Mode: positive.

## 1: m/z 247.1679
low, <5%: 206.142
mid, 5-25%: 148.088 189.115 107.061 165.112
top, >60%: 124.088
Ion formula probably C12H19N6+. Estimated probability 0.74. It comes off at 7.8 min.
Peaks: 107.061 C6H7N2+ | 124.088 C6H10N3+ | 148.088 C8H10N3+ loss of C4H9N3 | 165.112 C8H13N4+ loss of C4H6N2 | 189.115 C10H13N4+ loss of C2H6N2 | 206.142 C10H16N5+ loss of C2H3N

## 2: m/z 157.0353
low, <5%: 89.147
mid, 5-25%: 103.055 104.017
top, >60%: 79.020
Composition C4H13O2S2+; not identified further. This scan alone may not settle the call. Estimated probability 0.94. It comes off at 4.7 min.
Peaks: 79.020 C2H7OS+ loss of C2H6OS

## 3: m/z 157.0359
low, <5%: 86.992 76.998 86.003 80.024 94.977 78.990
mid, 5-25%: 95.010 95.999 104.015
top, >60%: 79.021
Ion formula probably C4H13O2S2+. This scan alone may not settle the call. Estimated probability 0.88. It comes off at 8.0 min.
Peaks: 79.021 C2H7OS+ loss of C2H6OS

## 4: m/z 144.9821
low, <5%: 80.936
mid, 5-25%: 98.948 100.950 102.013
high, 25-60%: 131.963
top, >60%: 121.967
Reads as inorganic or metal-containing ion. This scan alone may not settle the call. Estimated probability 0.68. It comes off at 7.8 min.

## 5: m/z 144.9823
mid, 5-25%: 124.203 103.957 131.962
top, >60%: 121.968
Reads as inorganic or metal-containing ion. This scan alone may not settle the call. Estimated probability 0.63. It comes off at 7.8 min.

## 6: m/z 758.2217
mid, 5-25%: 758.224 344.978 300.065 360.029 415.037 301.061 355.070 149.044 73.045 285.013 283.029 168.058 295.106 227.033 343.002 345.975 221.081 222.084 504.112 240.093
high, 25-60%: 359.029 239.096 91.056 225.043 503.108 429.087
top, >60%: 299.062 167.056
Reads as siloxane background ion. Estimated probability 0.95. It comes off at 6.3 min.

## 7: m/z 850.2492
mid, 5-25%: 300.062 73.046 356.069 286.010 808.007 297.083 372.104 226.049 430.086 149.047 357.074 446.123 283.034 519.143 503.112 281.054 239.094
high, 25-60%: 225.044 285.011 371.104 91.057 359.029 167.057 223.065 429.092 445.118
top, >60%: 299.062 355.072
Reads as siloxane background ion. Estimated probability 0.95. It comes off at 6.1 min.

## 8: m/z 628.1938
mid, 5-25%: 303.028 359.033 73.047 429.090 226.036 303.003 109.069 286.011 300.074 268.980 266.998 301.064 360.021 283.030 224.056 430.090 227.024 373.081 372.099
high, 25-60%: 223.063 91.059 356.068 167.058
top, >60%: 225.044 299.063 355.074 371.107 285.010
Reads as siloxane background ion. Estimated probability 0.95. It comes off at 5.1 min.

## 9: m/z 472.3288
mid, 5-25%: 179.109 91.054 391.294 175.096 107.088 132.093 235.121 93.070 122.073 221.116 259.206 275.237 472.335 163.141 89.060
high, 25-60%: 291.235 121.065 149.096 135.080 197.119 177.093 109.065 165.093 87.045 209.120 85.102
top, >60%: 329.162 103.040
Ion formula probably C25H46NO7+. This scan alone may not settle the call. Estimated probability 0.88. It comes off at 4.2 min.
Peaks: 85.102 C6H13+ | 87.045 C4H7O2+ | 91.054 C7H7+ | 93.070 C7H9+ | 103.040 C4H7O3+ | 109.065 C7H9O+ | 121.065 C8H9O+ | 135.080 C9H11O+ | 149.096 C10H13O+ | 165.093 C10H13O2+ | 175.096 C8H15O4+ | 179.109 C11H15O2+ | 197.119 C11H17O3+ | 221.116 C13H17O3+ | 259.206 C18H27O+ | 275.237 C19H31O+ | 291.235 C19H31O2+ | 329.162 C16H25O7+

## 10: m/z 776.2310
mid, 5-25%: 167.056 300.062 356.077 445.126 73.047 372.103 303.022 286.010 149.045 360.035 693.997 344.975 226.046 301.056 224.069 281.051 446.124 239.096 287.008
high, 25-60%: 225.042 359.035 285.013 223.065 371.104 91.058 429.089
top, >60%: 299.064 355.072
Reads as siloxane background ion. Estimated probability 0.95. It comes off at 5.7 min.

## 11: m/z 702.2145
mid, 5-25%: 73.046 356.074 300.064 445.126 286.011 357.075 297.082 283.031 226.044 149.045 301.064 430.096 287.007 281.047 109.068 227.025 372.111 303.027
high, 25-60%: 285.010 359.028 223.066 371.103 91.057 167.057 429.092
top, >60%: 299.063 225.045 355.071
Reads as siloxane background ion. Estimated probability 0.95. It comes off at 5.4 min.

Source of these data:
Mass spectrometer: Maxis II HD Bruker q-TOF
Study design: A spectral library of natural product standards from the NIH NGC collection, analysed by untargeted LC-MS/MS in positive ionization mode. Each run is a pooled well of pure compounds from a 96-well plate, so there are no experimental groups to compare.
Sample: run type: blank
Data set: NIH NGC Natural Products 2406 Standards analyzed by untargeted LC-MS/MS in positive ionization mode - part 1
